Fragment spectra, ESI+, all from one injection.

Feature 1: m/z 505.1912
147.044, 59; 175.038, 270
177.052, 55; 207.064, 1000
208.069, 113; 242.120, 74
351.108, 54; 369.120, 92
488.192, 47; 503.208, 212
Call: Tentatively COc1cc(C=CC(=O)OCC2OC(OCC(O)C(C)(O)CO)C(O)C(O)C2O)cc(OC)c1O or a related isomer (C22H32O13, [M+H]+). Likely class: Fatty Acyls. Confidence 0.50. tR 2.3 min.
Structure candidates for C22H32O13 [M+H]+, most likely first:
  0.25 COc1cc(C=CC(=O)OCC2OC(OCC(O)C(C)(O)CO)C(O)C(O)C2O)cc(OC)c1O
  0.10 COc1cc(C=CC(=O)OCC2OC(OCC(C)(O)C(O)CO)C(O)C(O)C2O)cc(OC)c1O
  0.65 none of these
Assigned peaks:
  369.120: C17H21O9+
  207.064: C11H11O4+
  175.038: C10H7O3+
  147.044: C9H7O2+

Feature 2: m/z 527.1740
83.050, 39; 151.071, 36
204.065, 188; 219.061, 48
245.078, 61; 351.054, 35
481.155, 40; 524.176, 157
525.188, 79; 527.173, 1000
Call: Ion formula probably C22H32NaO13+. This ion alone may not settle the call. tR 2.3 min.

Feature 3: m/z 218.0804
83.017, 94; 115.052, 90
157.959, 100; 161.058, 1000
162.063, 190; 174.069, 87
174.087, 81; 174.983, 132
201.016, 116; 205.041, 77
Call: Ion formula probably C12H12NO3+. May be an in-source fragment. Confidence 0.88. tR 2.3 min.
Assigned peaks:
  161.058: C10H9O2+ (loss of C2H3NO)

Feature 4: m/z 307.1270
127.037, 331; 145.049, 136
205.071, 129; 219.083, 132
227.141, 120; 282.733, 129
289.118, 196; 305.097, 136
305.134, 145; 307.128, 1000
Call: Ion formula probably C15H19N2O5+. This spectrum alone may not be enough to confirm it. tR 2.3 min.

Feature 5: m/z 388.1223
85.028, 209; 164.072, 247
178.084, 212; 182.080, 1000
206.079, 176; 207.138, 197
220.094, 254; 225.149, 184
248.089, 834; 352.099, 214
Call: Ion formula probably C16H22NO10+. This scan alone may not settle the call. Confidence 0.58. tR 2.4 min.
Assigned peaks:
  352.099: C16H18NO8+ (loss of 2 H2O)
  225.149: C13H21O3+
  207.138: C13H19O2+
  182.080: C9H12NO3+
  85.028: C4H5O2+

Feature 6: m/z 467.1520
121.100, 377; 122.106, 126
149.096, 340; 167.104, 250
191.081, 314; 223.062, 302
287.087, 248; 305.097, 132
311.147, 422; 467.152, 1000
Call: Ion formula probably C20H28NaO11+. This ion alone may not settle the call. Confidence 0.74. tR 2.5 min.
Assigned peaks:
  467.152: C20H28NaO11+ (precursor)
  305.097: C14H18NaO6+
  287.087: C14H16NaO5+
  167.104: C8H16NaO2+
  149.096: C10H13O+
  121.100: C9H13+

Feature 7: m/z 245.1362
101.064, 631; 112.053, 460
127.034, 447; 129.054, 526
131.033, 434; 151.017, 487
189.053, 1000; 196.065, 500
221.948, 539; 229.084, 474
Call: Not annotated. tR 2.6 min.

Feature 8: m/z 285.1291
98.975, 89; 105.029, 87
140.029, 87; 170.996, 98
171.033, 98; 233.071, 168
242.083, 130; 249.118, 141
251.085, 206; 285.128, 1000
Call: No confident match or formula. tR 2.6 min.

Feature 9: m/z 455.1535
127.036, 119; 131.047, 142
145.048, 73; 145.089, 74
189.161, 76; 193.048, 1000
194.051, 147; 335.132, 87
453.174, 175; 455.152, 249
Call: Precursor loses C12H20O10 to 131.047. tR 2.7 min.

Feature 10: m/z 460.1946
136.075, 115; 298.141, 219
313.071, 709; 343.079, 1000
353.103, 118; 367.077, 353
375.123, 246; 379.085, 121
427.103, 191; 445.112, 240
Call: C24H30NO8+; most likely C24H29NO8 as [M+H]+. No structure assigned. This scan alone may not settle the call. Confidence 0.90. tR 2.7 min.
Structure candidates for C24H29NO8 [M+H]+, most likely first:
  0.17 CN(CCc1ccc(OC2OC(CO)C(O)C(O)C2O)cc1)C(=O)C=Cc1ccc(O)cc1 (in silico)
  0.83 none of these
Assigned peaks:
  375.123: C23H19O5+ (loss of CH11NO3)
  343.079: C18H15O7+
  313.071: C17H13O6+
  298.141: C18H20NO3+
  136.075: C8H10NO+

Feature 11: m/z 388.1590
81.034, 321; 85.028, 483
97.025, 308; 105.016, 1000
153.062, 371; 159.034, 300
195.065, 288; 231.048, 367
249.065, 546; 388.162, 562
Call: Ion formula probably C17H26NO9+. This scan alone may not settle the call. Some main peaks are unassigned, so the spectrum may be mixed. tR 2.8 min.

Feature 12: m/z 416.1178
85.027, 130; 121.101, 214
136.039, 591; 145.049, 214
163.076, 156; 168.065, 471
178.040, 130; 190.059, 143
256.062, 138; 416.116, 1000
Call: C17H22NO11+; most likely C17H21NO11 as [M+H]+. No structure assigned. This scan alone may not settle the call. Confidence 0.76. tR 2.8 min.
Assigned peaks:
  416.116: C17H22NO11+ (precursor)
  256.062: C14H10NO4+
  168.065: C8H10NO3+
  163.076: C10H11O2+
  145.049: C6H9O4+
  136.039: C7H6NO2+
  121.101: C9H13+
  85.027: C4H5O2+

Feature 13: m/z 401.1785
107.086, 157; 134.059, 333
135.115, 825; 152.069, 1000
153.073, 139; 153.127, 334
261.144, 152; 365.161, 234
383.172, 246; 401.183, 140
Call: C19H29O9+; most likely C19H28O9 as [M+H]+. No structure assigned. Confidence 0.71. tR 2.8 min.
Assigned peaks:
  401.183: C19H29O9+ (precursor)
  383.172: C19H27O8+ (loss of H2O)
  365.161: C19H25O7+ (loss of 2 H2O)
  153.127: C10H17O+
  135.115: C10H15+
  107.086: C8H11+

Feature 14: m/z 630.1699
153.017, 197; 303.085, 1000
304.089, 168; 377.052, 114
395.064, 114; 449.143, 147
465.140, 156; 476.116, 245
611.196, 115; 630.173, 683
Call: Candidate ion formulas, none certain: C26H32NO17+ 0.14. tR 2.9 min.

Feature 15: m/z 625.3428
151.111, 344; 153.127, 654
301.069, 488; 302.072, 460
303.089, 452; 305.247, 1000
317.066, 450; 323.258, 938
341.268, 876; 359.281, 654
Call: No confident match or formula. tR 3.0 min.

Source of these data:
Source: Citrus sinensis
Mass spectrometer: maXis 4G
Preparation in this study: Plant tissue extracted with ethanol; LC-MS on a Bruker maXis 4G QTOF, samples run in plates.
Study design: Citrus trees in groves affected by huanglongbing (HLB, citrus greening) were sampled for leaves, roots and budwood, and extracted with ethanol for untargeted metabolomics. The design compares tissues and disease ratings across rootstocks, scions and groves.
Hlb disease rating: 3
Strain: Valencia
Material: Budwood
Genotype: rootstock: Swingle
Title: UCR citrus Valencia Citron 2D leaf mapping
